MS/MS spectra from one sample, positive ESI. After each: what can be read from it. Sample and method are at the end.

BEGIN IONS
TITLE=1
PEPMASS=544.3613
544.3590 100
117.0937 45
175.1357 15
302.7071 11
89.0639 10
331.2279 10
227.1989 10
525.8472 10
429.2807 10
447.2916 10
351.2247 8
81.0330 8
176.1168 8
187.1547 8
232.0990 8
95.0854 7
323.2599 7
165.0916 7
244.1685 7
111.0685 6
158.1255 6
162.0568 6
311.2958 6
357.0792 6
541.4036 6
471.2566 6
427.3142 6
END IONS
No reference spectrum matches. No confident formula. Low-mass fragments fit 165.0916 C10H13O2+, 95.0854 C7H11+. tR 519 s.

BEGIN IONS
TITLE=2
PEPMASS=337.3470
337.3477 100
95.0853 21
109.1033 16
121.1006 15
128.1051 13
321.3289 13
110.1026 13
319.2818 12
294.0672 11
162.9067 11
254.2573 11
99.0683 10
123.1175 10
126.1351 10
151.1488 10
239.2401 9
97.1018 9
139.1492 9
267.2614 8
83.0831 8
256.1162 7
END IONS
Likely the lipid FOH 23:2 (C23H44O, [M+H]+). tR 519 s.

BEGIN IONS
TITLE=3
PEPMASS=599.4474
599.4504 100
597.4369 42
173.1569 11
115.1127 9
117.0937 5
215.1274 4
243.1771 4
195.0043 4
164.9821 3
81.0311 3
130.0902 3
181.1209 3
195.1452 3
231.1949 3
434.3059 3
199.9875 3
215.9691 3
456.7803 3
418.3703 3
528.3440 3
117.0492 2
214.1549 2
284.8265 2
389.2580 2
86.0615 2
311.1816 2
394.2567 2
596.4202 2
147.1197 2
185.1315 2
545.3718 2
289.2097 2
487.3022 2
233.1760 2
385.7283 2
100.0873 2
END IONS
Best ion formula, uncertain: C32H64NaO8+. Another ion of the same compound would help confirm this. tR 520 s.

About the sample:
Organism: Homo sapiens
Mass spectrometer: maXis impact HD
Preparation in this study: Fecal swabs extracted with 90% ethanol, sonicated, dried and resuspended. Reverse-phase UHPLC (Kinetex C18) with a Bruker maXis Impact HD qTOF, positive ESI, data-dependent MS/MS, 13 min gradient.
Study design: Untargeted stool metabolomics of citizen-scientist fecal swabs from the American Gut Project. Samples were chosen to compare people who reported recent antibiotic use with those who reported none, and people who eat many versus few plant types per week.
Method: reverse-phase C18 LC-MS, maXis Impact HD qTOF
Extract: 90% ethanol-water
Material: stool (fecal swab)
Study: American Gut Phase 1 - Metabolomics
Keywords: human, stool, fecal, metabolome
